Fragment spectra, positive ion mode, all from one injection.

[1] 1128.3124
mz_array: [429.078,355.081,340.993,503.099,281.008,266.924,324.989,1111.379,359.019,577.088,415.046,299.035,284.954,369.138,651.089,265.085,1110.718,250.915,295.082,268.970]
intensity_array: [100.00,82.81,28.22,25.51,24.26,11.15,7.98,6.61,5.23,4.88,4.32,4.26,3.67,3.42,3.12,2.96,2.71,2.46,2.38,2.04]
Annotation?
Reads as siloxane background ion. This scan alone may not settle the call. Retention time: 4138 s.

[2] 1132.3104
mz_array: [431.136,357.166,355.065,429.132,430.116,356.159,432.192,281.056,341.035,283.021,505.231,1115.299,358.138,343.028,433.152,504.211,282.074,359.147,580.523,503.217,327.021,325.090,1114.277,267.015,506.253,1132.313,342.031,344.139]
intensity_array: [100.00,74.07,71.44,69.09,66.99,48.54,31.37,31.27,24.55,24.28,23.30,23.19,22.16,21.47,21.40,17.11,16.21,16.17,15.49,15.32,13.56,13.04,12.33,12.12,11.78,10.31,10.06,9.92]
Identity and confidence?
Reads as siloxane background ion. This scan alone may not settle the call. Retention time: 4139 s.

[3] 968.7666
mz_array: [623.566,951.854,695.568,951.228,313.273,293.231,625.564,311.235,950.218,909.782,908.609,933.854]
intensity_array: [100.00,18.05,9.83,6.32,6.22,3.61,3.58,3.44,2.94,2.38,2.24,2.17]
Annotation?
The ion is C63H102NO6+. This scan alone may not settle the call. Retention time: 4145 s.

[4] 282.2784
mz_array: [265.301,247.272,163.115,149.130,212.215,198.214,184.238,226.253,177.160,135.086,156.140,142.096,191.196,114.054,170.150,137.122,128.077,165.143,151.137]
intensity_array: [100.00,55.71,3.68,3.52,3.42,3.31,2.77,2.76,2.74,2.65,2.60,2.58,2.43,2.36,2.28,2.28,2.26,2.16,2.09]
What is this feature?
Best ion formula, uncertain: C18H36NO+. Much of the strong signal is not assigned to this ion. Retention time: 4149 s.

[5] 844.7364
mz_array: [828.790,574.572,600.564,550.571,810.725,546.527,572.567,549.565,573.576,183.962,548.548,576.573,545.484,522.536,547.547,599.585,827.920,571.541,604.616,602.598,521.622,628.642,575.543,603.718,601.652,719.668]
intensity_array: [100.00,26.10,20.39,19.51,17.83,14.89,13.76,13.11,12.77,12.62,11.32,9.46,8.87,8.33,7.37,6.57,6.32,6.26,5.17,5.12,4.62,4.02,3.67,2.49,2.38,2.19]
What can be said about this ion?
Best ion formula, uncertain: C53H98NO6+. Much of the strong signal is not assigned to this ion. Retention time: 4152 s.

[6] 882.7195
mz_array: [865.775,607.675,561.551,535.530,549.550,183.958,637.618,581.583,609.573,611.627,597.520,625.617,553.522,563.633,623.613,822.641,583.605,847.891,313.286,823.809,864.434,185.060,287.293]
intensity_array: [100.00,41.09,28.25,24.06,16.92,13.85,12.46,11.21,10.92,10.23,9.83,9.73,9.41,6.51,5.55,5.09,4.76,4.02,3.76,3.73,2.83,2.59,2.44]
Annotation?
Best ion formula, uncertain: C50H100NNaO7P+. The selected precursor is its M+2 isotope peak. Retention time: 4157 s.

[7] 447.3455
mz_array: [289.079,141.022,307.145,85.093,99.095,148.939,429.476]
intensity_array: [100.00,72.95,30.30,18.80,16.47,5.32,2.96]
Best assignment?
Best ion formula, uncertain: C28H47O4+. This scan alone may not settle the call. Much of the strong signal is not assigned to this ion. Retention time: 4158 s.

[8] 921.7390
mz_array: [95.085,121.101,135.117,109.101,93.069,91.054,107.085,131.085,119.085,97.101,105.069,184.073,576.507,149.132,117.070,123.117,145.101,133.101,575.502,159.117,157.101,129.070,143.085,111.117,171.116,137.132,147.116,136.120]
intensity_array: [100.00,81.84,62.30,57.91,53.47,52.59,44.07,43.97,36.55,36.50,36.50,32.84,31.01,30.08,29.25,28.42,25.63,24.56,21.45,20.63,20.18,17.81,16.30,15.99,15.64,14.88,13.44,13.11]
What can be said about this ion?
By mass alone: 171.116 C13H15+, 159.117 C12H15+, 157.101 C12H13+, 149.132 C11H17+, 147.116 C11H15+, 145.101 C11H13+, 143.085 C11H11+, 137.132 C10H17+, 135.117 C10H15+, 133.101 C10H13+, 131.085 C10H11+, 129.070 C10H9+, 123.117 C9H15+, 121.101 C9H13+, 119.085 C9H11+, 117.070 C9H9+, 111.117 C8H15+, 109.101 C8H13+, 107.085 C8H11+, 105.069 C8H9+, 97.101 C7H13+, 95.085 C7H11+, 93.069 C7H9+, 91.054 C7H7+. Possible markers: 91.054 (benzyl or tropylium). Formula: undetermined. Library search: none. Retention time: 4158 s.

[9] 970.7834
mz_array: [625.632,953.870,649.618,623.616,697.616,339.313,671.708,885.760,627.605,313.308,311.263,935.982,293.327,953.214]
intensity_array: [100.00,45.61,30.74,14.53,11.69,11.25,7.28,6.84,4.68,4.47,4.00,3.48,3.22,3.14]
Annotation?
Best ion formula, uncertain: C63H104NO6+. Retention time: 4165 s.

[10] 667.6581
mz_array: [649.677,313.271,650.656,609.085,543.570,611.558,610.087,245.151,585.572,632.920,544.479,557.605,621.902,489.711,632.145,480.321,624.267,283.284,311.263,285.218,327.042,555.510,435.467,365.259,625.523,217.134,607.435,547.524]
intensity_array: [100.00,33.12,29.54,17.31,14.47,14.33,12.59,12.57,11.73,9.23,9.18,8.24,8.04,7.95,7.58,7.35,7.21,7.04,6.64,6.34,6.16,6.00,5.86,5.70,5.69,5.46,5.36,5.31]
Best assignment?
Best ion formula, uncertain: C43H87O4+. This scan alone may not settle the call. Retention time: 4166 s.

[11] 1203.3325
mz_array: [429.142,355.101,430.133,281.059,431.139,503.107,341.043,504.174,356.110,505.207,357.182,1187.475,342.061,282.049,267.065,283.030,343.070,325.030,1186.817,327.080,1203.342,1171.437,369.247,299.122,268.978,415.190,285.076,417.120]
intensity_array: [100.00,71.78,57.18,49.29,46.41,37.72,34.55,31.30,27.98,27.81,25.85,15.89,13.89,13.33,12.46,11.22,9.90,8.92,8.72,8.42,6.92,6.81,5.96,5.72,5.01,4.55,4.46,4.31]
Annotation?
Reads as siloxane background ion. This scan alone may not settle the call. Retention time: 4168 s.

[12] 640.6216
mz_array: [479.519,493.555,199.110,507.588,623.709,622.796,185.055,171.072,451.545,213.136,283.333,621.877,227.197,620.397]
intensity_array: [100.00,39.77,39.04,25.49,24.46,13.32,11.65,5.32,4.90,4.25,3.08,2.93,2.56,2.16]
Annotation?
Best ion formula, uncertain: C40H82NO4+. Retention time: 4170 s.

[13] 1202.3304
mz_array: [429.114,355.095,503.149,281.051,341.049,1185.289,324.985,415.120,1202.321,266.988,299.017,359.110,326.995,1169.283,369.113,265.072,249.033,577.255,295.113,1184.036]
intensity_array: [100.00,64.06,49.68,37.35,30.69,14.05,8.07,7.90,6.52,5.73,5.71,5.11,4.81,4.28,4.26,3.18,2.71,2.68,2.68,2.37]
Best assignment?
Reads as siloxane background ion. This scan alone may not settle the call. Retention time: 4173 s.

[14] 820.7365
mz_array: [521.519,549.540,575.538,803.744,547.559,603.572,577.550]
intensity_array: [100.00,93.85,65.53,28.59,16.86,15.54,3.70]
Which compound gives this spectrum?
Best ion formula, uncertain: C51H98NO6+. Retention time: 4175 s.

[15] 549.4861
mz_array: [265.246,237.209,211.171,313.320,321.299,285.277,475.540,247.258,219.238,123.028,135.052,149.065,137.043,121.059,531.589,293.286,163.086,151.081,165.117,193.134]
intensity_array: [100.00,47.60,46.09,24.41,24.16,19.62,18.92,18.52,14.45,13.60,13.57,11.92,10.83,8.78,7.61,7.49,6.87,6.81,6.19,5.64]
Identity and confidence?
The ion is C35H65O4+. This scan alone may not settle the call. Retention time: 4176 s.

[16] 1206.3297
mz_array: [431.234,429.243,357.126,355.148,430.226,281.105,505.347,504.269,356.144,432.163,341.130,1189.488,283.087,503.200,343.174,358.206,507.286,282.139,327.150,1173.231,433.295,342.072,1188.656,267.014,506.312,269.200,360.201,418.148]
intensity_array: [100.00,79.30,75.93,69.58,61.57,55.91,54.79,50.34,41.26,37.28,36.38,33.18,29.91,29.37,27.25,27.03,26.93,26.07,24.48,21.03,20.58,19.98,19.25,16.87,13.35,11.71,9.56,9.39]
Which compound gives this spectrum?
Reads as siloxane background ion. This scan alone may not settle the call. Retention time: 4176 s.

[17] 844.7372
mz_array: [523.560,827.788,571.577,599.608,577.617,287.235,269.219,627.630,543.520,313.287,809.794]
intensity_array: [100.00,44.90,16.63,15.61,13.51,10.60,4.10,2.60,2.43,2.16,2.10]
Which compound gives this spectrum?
Best ion formula, uncertain: C53H98NO6+. Much of the strong signal is not assigned to this ion. Retention time: 4178 s.

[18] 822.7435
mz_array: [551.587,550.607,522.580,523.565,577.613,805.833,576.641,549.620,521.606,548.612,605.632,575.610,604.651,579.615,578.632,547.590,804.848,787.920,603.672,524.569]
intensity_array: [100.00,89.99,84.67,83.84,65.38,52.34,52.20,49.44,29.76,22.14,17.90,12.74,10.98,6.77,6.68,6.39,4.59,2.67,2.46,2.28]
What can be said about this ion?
Best ion formula, uncertain: C51H98NO6+. The selected precursor is its M+2 isotope peak. Retention time: 4178 s.

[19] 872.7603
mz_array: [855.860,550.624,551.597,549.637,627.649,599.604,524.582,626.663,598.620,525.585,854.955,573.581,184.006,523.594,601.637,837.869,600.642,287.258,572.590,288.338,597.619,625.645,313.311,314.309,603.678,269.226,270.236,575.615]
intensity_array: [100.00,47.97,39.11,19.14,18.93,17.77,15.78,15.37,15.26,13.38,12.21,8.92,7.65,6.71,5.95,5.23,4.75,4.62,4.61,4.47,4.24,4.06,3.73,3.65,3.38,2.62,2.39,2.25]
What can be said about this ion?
Best ion formula, uncertain: C55H100NO6+. The selected precursor is its M+2 isotope peak. Retention time: 4180 s.

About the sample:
Organism: Homo sapiens
MS platform: LTQ Orbitrap Velos
Sample: material: Calu-3 2B4 cells; treatment: MERS-CoV delta16 mutant infection; time: 3 hours; method: lipidomics, positive mode
Study: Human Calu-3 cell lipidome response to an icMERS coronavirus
